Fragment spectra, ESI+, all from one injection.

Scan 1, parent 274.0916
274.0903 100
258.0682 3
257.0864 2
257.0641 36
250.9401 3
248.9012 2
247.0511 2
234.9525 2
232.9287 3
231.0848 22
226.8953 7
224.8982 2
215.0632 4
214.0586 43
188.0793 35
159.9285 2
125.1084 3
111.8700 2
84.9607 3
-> Ion C10H13N5NaO3+, likely [M+Na]+ of C10H13N5O3; structure open. Another ion of the same compound would help confirm this. Confidence 0.81. Eluted at 1.1 min.
Peak formulas, by exact mass: 274.0903 = precursor | 257.0641 = C10H10N4NaO3+ | 231.0848 = C9H12N4NaO2+ | 214.0586 = C9H9N3NaO2+ | 125.1084 = C7H13N2+

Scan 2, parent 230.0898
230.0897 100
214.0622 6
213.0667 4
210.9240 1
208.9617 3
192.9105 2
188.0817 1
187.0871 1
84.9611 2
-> Composition C10H13N3NaO2+; not identified further. Another ion of the same compound would help confirm this. Eluted at 1.2 min.

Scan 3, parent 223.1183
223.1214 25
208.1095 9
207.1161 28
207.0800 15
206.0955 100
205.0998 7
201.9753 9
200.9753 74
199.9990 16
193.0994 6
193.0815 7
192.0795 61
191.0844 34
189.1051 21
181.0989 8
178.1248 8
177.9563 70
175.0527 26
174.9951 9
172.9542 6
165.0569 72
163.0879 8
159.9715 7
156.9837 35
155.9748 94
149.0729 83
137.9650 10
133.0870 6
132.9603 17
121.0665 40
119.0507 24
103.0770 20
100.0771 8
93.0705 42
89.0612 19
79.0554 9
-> Composition C9H19O6+; not identified further. This scan alone may not settle the call. Much of the strong signal is not assigned to this ion. Eluted at 1.2 min.

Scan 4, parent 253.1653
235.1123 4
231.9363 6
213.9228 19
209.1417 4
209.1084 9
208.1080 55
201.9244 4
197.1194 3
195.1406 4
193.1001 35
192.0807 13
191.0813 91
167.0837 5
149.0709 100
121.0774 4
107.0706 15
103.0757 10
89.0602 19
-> Composition C11H25O6+; not identified further. This scan alone may not settle the call. Much of the strong signal is not assigned to this ion. Eluted at 1.2 min.

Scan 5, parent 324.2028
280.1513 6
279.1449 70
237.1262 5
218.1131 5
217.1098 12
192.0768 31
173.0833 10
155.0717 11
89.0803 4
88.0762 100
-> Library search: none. No formula scored well. Neutral losses: C2H7N to 279.1449. By mass alone: 88.0762 C4H10NO+. Eluted at 1.1 min.

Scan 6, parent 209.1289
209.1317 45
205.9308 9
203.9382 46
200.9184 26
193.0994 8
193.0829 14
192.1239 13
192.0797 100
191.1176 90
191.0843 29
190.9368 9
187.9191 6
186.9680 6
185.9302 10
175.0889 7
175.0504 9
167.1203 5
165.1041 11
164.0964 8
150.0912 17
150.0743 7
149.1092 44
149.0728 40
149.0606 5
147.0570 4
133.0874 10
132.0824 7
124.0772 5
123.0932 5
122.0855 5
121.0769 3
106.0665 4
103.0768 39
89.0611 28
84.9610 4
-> Best ion formula, uncertain: C11H17N2O2+. Confidence 0.59. Eluted at 1.1 min.
Peak formulas, by exact mass: 193.0994 = C10H13N2O2+ | 191.1176 = C11H15N2O+ | 165.1041 = C9H13N2O+ | 150.0912 = C9H12NO+ | 149.1092 = C9H13N2+ | 149.0728 = C8H9N2O+ | 149.0606 = C9H9O2+ | 147.0570 = C8H7N2O+ | 132.0824 = C9H10N+ | 124.0772 = C7H10NO+ | 123.0932 = C7H11N2+ | 106.0665 = C7H8N+ | 103.0768 = C5H11O2+

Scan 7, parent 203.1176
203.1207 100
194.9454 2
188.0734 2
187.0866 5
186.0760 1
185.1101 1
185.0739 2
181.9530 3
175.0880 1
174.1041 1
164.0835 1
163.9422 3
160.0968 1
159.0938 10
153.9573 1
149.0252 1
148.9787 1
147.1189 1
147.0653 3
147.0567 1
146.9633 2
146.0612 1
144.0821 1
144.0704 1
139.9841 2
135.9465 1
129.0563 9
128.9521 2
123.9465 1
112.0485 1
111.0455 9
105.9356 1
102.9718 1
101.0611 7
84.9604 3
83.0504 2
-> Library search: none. No formula scored well. Eluted at 1.1 min.

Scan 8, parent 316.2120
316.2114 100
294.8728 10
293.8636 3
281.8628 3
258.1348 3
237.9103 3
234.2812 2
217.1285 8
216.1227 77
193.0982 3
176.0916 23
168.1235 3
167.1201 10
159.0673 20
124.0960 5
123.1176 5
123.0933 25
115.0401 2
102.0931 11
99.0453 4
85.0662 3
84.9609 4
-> Tentatively COC(=O)CCC(=O)OCCN1C(C)(C)CC(O)CC1(C)C (C16H29NO5, [M+H]+). Confidence 0.61. Eluted at 1.1 min.
Peak formulas, by exact mass: 316.2114 = precursor | 216.1227 = C10H18NO4+ | 176.0916 = C7H14NO4+ | 123.1176 = C9H15+ | 102.0931 = C5H12NO+ | 99.0453 = C5H7O2+ | 85.0662 = C5H9O+
Possible structures for C16H29NO5 [M+H]+ (probability): COC(=O)CCC(=O)OCCN1C(C)(C)CC(O)CC1(C)C 61% | C=C(CC(=O)OC)OOCCN1C(C)(C)CC(O)CC1(C)C 6% | COC(=O)CCC(=O)OCCN1C(C)(C)CCC(O)C1(C)C 3% | none of these 30%

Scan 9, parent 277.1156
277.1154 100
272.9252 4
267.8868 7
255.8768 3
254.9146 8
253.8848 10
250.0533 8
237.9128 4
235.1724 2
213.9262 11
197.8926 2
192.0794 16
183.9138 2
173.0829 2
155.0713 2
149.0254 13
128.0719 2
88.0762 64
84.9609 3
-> Composition C12H18N2NaO4+; not identified further. Another ion of the same compound would help confirm this. Eluted at 1.1 min.

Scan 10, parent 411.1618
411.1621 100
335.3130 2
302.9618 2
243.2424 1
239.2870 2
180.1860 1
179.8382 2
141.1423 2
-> Best ion formula, uncertain: C18H28NaO9+. Another ion of the same compound would help confirm this. Eluted at 1.2 min.

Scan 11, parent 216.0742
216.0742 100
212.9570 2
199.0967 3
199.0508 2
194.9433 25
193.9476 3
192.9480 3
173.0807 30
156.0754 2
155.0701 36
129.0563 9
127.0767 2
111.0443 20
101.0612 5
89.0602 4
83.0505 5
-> Composition C9H11N3NaO2+; not identified further. Another ion of the same compound would help confirm this. Eluted at 1.2 min.

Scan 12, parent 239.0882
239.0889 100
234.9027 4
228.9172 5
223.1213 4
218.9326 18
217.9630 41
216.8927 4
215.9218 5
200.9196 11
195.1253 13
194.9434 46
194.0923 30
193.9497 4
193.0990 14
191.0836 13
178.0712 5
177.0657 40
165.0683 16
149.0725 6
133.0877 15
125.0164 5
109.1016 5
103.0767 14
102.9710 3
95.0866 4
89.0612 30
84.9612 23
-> Best ion formula, uncertain: C10H16NaO5+. Another ion of the same compound would help confirm this. Much of the strong signal is not assigned to this ion. Eluted at 1.2 min.

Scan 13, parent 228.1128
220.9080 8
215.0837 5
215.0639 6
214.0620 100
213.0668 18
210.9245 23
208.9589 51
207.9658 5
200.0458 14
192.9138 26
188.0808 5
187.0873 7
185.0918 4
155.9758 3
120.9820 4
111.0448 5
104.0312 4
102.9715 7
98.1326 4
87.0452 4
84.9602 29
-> Best ion formula, uncertain: C11H15N3NaO+. Another ion of the same compound would help confirm this. Much of the strong signal is not assigned to this ion. Eluted at 1.1 min.

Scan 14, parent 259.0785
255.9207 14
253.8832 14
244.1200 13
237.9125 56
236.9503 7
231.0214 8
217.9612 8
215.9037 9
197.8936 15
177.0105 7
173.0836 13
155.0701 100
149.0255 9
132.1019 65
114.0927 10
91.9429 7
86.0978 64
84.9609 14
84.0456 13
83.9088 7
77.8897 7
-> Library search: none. No formula scored well. By mass alone: 86.0978 C5H12N+, 84.0456 C4H6NO+. Eluted at 1.1 min.

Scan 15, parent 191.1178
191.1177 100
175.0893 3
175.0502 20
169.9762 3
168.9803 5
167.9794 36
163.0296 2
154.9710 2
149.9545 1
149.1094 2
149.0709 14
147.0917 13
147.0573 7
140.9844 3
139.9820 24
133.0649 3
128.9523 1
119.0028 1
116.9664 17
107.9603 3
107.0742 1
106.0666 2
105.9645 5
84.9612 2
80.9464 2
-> Best ion formula, uncertain: C11H15N2O+. This scan alone may not settle the call. Eluted at 1.0 min.

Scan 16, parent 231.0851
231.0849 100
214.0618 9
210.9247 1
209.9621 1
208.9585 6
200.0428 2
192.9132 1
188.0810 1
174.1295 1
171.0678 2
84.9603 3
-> Best ion formula, uncertain: C9H12N4NaO2+. This scan alone may not settle the call. Eluted at 1.0 min.

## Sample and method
Sample origin: Homo sapiens
Acquired on: Q Exactive
Preparation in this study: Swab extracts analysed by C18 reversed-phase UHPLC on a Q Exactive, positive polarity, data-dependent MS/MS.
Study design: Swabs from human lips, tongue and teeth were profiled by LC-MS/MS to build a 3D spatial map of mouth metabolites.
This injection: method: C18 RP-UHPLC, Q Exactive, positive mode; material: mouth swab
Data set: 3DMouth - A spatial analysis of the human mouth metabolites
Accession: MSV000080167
